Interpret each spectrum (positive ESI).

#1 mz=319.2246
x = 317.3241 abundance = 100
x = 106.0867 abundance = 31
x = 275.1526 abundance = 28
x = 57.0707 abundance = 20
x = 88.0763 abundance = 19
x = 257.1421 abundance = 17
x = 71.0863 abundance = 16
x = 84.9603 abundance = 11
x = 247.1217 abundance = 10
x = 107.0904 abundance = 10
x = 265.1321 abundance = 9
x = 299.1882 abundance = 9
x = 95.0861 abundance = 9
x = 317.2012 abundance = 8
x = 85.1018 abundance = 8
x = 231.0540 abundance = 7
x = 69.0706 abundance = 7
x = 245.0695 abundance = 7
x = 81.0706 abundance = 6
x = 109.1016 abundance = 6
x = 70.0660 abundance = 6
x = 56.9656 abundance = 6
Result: By mass alone: 109.1016 C8H13+, 106.0867 C4H12NO2+, 95.0861 C7H11+, 88.0763 C4H10NO+, 85.1018 C6H13+, 81.0706 C6H9+, 71.0863 C5H11+, 70.0660 C4H8N+, 69.0706 C5H9+, 57.0707 C4H9+. tR 27.2 min.

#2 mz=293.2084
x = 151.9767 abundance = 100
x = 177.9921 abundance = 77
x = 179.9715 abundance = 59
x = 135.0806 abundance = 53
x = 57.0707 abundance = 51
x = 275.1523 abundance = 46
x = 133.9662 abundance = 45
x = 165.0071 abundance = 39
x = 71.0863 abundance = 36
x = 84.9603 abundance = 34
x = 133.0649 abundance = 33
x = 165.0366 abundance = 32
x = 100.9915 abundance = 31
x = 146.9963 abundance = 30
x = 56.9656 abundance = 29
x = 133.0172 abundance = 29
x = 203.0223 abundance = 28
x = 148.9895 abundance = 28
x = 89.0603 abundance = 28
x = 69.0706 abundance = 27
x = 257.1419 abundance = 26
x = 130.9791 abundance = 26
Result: By mass alone: 89.0603 C4H9O2+, 71.0863 C5H11+, 69.0706 C5H9+, 57.0707 C4H9+. tR 27.2 min.

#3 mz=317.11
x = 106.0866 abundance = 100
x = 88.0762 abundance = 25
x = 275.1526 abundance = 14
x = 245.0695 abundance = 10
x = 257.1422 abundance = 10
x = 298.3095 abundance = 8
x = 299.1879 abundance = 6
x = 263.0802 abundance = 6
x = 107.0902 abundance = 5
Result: By mass alone: 106.0866 C4H12NO2+, 88.0762 C4H10NO+. tR 27.2 min.

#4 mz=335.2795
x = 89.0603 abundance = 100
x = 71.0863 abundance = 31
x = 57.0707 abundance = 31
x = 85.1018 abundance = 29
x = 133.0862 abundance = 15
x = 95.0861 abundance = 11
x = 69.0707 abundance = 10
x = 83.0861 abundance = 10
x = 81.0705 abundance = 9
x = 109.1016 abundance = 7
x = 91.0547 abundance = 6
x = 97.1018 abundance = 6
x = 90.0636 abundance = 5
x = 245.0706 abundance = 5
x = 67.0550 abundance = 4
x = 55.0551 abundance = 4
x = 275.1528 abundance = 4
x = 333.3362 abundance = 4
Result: By mass alone: 133.0862 C6H13O3+, 109.1016 C8H13+, 97.1018 C7H13+, 95.0861 C7H11+, 91.0547 C7H7+, 89.0603 C4H9O2+, 85.1018 C6H13+, 83.0861 C6H11+, 81.0705 C6H9+, 71.0863 C5H11+, 69.0707 C5H9+. tR 27.2 min.

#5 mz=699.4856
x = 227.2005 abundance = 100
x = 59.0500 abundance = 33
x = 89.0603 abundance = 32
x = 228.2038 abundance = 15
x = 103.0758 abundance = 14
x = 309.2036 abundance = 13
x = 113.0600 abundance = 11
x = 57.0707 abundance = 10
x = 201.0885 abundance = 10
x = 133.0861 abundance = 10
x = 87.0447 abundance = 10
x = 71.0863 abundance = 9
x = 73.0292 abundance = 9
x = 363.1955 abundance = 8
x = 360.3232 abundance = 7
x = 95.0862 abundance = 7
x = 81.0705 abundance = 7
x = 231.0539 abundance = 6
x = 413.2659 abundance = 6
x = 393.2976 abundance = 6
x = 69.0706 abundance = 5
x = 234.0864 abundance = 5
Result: By mass alone: 133.0861 C6H13O3+, 113.0600 C6H9O2+, 103.0758 C5H11O2+, 95.0862 C7H11+, 89.0603 C4H9O2+, 87.0447 C4H7O2+, 81.0705 C6H9+, 73.0292 C3H5O2+, 71.0863 C5H11+, 69.0706 C5H9+, 59.0500 C3H7O+, 57.0707 C4H9+. tR 27.1 min.

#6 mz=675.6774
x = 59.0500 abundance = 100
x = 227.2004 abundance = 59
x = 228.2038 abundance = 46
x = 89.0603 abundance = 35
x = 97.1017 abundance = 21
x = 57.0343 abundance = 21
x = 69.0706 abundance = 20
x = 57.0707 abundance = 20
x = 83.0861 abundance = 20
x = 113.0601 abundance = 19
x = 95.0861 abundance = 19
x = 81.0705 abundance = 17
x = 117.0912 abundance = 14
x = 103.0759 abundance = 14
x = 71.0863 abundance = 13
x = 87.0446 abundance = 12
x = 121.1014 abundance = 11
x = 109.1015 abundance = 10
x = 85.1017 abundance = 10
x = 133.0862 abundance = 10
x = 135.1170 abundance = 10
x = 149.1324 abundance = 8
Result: By mass alone: 135.1170 C10H15+, 133.0862 C6H13O3+, 121.1014 C9H13+, 117.0912 C6H13O2+, 113.0601 C6H9O2+, 109.1015 C8H13+, 103.0759 C5H11O2+, 97.1017 C7H13+, 95.0861 C7H11+, 89.0603 C4H9O2+, 87.0446 C4H7O2+, 85.1017 C6H13+, 83.0861 C6H11+, 81.0705 C6H9+, 71.0863 C5H11+, 69.0706 C5H9+, 59.0500 C3H7O+, 57.0707 C4H9+, 57.0343 C3H5O+. tR 27.1 min.

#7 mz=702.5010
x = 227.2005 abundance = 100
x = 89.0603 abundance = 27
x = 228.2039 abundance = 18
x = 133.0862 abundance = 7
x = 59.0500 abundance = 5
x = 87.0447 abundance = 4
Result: By mass alone: 133.0862 C6H13O3+, 89.0603 C4H9O2+, 59.0500 C3H7O+. tR 27.1 min.

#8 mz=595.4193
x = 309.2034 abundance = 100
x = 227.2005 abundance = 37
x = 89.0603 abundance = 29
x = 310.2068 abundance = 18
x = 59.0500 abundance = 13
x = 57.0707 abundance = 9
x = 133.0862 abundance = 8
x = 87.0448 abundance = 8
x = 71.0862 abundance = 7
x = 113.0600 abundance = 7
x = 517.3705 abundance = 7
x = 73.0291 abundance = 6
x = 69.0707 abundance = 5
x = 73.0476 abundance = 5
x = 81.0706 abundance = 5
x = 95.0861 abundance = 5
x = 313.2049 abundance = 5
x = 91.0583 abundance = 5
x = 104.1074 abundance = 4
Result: By mass alone: 133.0862 C6H13O3+, 113.0600 C6H9O2+, 89.0603 C4H9O2+, 87.0448 C4H7O2+, 81.0706 C6H9+, 73.0291 C3H5O2+, 71.0862 C5H11+, 69.0707 C5H9+, 59.0500 C3H7O+, 57.0707 C4H9+. tR 27.2 min.

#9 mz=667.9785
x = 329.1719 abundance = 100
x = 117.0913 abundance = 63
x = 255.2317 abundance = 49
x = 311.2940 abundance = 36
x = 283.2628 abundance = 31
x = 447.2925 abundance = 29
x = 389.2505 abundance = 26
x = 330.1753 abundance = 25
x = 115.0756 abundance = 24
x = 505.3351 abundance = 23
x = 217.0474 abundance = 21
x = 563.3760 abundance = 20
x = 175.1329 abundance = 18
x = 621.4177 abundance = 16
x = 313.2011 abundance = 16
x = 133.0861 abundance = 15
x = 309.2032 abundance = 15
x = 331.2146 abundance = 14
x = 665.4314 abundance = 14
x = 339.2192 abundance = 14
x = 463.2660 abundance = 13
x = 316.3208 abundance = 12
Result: By mass alone: 133.0861 C6H13O3+, 117.0913 C6H13O2+, 115.0756 C6H11O2+. tR 27.2 min.

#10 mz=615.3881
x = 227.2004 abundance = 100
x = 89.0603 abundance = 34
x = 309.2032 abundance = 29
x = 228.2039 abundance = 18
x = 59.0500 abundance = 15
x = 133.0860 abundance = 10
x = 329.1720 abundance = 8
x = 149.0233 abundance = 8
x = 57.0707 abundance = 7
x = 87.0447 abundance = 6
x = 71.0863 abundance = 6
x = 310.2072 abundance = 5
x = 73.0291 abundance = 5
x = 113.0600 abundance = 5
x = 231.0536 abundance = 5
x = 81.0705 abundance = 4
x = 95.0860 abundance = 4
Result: By mass alone: 89.0603 C4H9O2+, 87.0447 C4H7O2+, 71.0863 C5H11+, 59.0500 C3H7O+, 57.0707 C4H9+. tR 27.2 min.

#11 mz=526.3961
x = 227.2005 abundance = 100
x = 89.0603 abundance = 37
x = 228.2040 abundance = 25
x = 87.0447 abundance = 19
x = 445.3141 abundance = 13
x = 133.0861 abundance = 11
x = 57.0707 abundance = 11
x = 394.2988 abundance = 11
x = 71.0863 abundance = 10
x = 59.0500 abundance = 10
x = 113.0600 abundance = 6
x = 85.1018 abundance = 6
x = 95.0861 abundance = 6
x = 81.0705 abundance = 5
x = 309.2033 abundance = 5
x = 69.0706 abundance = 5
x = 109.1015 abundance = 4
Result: By mass alone: 133.0861 C6H13O3+, 113.0600 C6H9O2+, 95.0861 C7H11+, 89.0603 C4H9O2+, 87.0447 C4H7O2+, 85.1018 C6H13+, 81.0705 C6H9+, 71.0863 C5H11+, 59.0500 C3H7O+, 57.0707 C4H9+. tR 27.2 min.

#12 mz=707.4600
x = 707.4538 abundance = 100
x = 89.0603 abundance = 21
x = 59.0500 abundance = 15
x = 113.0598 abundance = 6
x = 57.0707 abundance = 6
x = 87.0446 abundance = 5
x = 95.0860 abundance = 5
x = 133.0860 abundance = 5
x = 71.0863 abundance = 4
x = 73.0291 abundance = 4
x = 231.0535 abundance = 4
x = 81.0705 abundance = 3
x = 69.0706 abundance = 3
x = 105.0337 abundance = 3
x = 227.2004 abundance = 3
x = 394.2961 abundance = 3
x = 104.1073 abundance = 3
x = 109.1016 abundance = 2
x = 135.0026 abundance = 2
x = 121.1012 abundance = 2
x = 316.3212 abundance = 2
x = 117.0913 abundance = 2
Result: By mass alone: 121.1012 C9H13+, 117.0913 C6H13O2+, 113.0598 C6H9O2+, 109.1016 C8H13+, 104.1073 C5H14NO+, 95.0860 C7H11+, 89.0603 C4H9O2+, 87.0446 C4H7O2+, 81.0705 C6H9+, 73.0291 C3H5O2+, 71.0863 C5H11+, 69.0706 C5H9+, 59.0500 C3H7O+, 57.0707 C4H9+. tR 27.2 min.

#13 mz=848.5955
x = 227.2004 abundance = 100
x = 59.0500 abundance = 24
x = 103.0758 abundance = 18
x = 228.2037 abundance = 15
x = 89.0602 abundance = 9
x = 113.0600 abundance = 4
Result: By mass alone: 103.0758 C5H11O2+, 89.0602 C4H9O2+, 59.0500 C3H7O+. tR 27.2 min.

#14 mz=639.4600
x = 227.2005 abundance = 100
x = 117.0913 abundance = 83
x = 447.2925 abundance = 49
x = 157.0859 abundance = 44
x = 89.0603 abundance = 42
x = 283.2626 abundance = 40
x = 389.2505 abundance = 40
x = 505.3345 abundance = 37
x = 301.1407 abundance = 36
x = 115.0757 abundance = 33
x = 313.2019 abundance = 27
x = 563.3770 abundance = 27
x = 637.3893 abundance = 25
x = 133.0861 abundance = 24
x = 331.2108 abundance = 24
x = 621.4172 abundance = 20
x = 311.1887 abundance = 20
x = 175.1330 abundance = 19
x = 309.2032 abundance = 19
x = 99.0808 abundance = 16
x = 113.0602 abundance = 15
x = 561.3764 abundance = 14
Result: By mass alone: 133.0861 C6H13O3+, 117.0913 C6H13O2+, 115.0757 C6H11O2+, 113.0602 C6H9O2+, 99.0808 C6H11O+, 89.0603 C4H9O2+. tR 27.2 min.

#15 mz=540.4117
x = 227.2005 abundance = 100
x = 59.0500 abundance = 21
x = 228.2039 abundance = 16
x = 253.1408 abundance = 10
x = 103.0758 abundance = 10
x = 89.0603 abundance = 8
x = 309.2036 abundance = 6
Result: By mass alone: 103.0758 C5H11O2+, 89.0603 C4H9O2+, 59.0500 C3H7O+. tR 27.2 min.

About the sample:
Species: Theonella swinhoei
MS platform: Q Exactive
Preparation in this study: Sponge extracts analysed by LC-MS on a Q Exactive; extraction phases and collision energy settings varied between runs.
Project: Theonella swinhoei (white chemotype)
